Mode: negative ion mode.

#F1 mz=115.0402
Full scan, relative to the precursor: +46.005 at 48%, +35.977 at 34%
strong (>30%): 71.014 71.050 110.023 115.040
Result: Losses from the precursor: CO2 to 71.050. Likely formula C5H8O3 ([M-H]-, ion C5H7O3-). It comes off at 339 s. Energy setting: 40.
Chance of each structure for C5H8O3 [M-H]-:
  4-methyloxetane-2-carboxylic acid, CC1CC(C(=O)O)O1 (0.28)
  2-methyloxetane-3-carboxylic acid, CC1OCC1C(=O)O (0.12)
  4-hydroxypent-2-enoic acid, CC(O)C=CC(=O)O (0.10)
  something else (0.50)

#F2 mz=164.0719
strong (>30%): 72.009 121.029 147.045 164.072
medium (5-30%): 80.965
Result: Losses from the precursor: NH3 to 147.045. [M-H]- of C9H11NO2; probably Phenylalanine, NC(Cc1ccccc1)C(=O)O or a near isomer. It comes off at 341 s. Energy setting: 40.
Chance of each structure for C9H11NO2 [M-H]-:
  Phenylalanine, NC(Cc1ccccc1)C(=O)O (0.47)
  something else (0.53)

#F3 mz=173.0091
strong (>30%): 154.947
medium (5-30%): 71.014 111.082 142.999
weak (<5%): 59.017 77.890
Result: The ion is C6H5O6-. Some main peaks are unassigned, so the spectrum may be mixed. The spectrum may be mixed. It comes off at 349 s. Energy setting: 40.

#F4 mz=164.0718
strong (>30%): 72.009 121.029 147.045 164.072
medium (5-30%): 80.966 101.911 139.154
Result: Losses from the precursor: NH3 to 147.045. [M-H]- of C9H11NO2; probably Phenylalanine, NC(Cc1ccccc1)C(=O)O or a near isomer. It comes off at 353 s. Energy setting: 40.
Chance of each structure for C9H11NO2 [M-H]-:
  Phenylalanine, NC(Cc1ccccc1)C(=O)O (0.46)
  something else (0.54)

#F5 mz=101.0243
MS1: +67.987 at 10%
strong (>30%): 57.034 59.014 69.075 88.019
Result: Losses from the precursor: C2H2O to 59.014, CO2 to 57.034. Likely formula C4H6O3 ([M-H]-, ion C4H5O3-). It comes off at 353 s. Energy setting: 40.
Chance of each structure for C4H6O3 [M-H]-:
  3-hydroxybut-3-enoic Acid, C=C(O)CC(=O)O (0.14)
  3-hydroxybut-2-enoic acid, CC(O)=CC(=O)O (0.09)
  4-hydroxy-4-methyloxetan-2-one, CC1(O)CC(=O)O1 (0.07)
  Acetic anhydride, CC(=O)OC(C)=O (0.06)
  something else (0.64)

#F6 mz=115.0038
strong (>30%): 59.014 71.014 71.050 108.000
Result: Losses from the precursor: CO2 to 71.014. [M-H]- of C4H4O4; a weak lead is Fumaric acid, O=C(O)C=CC(=O)O or something close to it. The spectrum may be mixed. It comes off at 355 s. Energy setting: 40.
Chance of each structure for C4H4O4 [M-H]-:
  Fumaric acid, O=C(O)C=CC(=O)O (0.33)
  something else (0.67)

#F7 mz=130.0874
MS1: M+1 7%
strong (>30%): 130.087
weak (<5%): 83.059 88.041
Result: Losses from the precursor: C3H6 to 88.041. The ion is C6H12NO2-. This scan alone may not settle the call. It comes off at 357 s. Energy setting: 40.

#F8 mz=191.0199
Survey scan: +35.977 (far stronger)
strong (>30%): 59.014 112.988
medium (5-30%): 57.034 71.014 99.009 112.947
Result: Likely formula C6H8O7 ([M-H]-, ion C6H7O7-). It comes off at 359 s. Energy setting: 40.
Chance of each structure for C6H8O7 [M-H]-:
  O=C1OC(C(O)CO)C(O)=C1OO (0.06)
  5-[(1S)-1,2-dihydroxyethyl]-3,3-dihydroxyoxolane-2,4-dione, O=C1OC(C(O)CO)C(=O)C1(O)O (0.06)
  dehydroascorbate (bicyclic form), O=C1OC2C(O)COC2(O)C1(O)O (0.05)
  5-[(1S)-1,2-dihydroxyethyl]-3,4,5-trihydroxyfuran-2-one, O=C1OC(O)(C(O)CO)C(O)=C1O (0.04)
  O=C1OC(C(O)CO)C(O)(O)C1=O (in silico) (0.03)
  something else (0.76)

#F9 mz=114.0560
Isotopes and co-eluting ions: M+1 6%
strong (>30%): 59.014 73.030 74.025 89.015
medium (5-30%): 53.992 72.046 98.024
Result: Losses from the precursor: C2H2O to 72.046. Likely formula C5H9NO2 ([M-H]-, ion C5H8NO2-). It comes off at 368 s. Energy setting: 40.
Chance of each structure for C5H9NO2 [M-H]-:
  N-Methyldiacetamide, CC(=O)N(C)C(C)=O (0.06)
  2-(prop-1-en-2-ylamino)acetic acid, C=C(C)NCC(=O)O (0.06)
  N-hydroxy-N-prop-1-en-2-ylacetamide, C=C(C)N(O)C(C)=O (0.03)
  N-(2-oxopropyl)acetamide, CC(=O)CNC(C)=O (0.03)
  something else (0.82)

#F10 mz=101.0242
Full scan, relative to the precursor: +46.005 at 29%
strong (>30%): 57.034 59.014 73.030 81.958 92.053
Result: Losses from the precursor: CO to 73.030, C2H2O to 59.014, CO2 to 57.034. Best ion formula, uncertain: C4H5O3-. It comes off at 378 s. Energy setting: 40.

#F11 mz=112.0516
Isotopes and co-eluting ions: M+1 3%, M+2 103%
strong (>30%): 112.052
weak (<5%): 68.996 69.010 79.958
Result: Likely formula C4H7N3O ([M-H]-, ion C4H6N3O-). It comes off at 380 s. Energy setting: 40.

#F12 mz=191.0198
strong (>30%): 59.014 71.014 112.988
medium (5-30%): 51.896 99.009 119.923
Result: Likely formula C6H8O7 ([M-H]-, ion C6H7O7-). The spectrum may be mixed. It comes off at 382 s. Energy setting: 40.
Chance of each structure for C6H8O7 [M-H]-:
  O=C1OC(C(O)CO)C(O)=C1OO (0.06)
  5-[(1S)-1,2-dihydroxyethyl]-3,3-dihydroxyoxolane-2,4-dione, O=C1OC(C(O)CO)C(=O)C1(O)O (0.06)
  dehydroascorbate (bicyclic form), O=C1OC2C(O)COC2(O)C1(O)O (0.05)
  5-[(1S)-1,2-dihydroxyethyl]-3,4,5-trihydroxyfuran-2-one, O=C1OC(O)(C(O)CO)C(O)=C1O (0.04)
  O=C1OC(C(O)CO)C(O)(O)C1=O (in silico) (0.03)
  something else (0.76)

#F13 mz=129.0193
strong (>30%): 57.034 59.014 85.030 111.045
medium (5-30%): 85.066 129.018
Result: Losses from the precursor: CO2 to 85.030. Likely formula C5H6O4 ([M-H]-, ion C5H5O4-). The spectrum may be mixed. It comes off at 384 s. Energy setting: 40.
Chance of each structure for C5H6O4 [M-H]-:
  Acetylpyruvic acid, CC(=O)CC(=O)C(=O)O (0.21)
  2,5-dioxopentanoic acid, O=CCCC(=O)C(=O)O (0.19)
  1-ethyl-2,4,6-trioxabicyclo[3.1.0]hexan-3-one, CCC12OC(=O)OC1O2 (0.08)
  something else (0.52)

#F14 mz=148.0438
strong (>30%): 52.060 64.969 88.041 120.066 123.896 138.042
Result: The ion is C5H10NO2S-. This scan alone may not settle the call. Some main peaks are unassigned, so the spectrum may be mixed. It comes off at 386 s. Energy setting: 40.

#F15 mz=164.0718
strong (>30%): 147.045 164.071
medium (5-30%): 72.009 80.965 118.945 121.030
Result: Losses from the precursor: NH3 to 147.045. [M-H]- of C9H11NO2; a weak lead is Phenylalanine, NC(Cc1ccccc1)C(=O)O or something close to it. It comes off at 388 s. Energy setting: 40.
Chance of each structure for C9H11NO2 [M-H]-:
  Phenylalanine, NC(Cc1ccccc1)C(=O)O (0.34)
  something else (0.66)

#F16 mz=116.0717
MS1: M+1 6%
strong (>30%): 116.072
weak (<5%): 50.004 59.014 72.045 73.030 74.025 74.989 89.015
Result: Losses from the precursor: C3H6 to 74.025. The ion is C5H10NO2-. Class: Carboxylic acids and derivatives. It comes off at 392 s. Energy setting: 40.

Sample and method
Sample origin: Homo sapiens
Acquired on: Thermo Q Exactive Plus Orbitrap
Study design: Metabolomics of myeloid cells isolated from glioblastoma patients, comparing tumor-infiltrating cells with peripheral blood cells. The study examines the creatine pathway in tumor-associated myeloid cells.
Material: peripheral blood myeloid cells
Clinical group: glioblastoma
Sample: chromatography: HILIC; Water''s Xbridge amide (100 x 3mm, 3.5 um); treatment: PBMC
Dataset: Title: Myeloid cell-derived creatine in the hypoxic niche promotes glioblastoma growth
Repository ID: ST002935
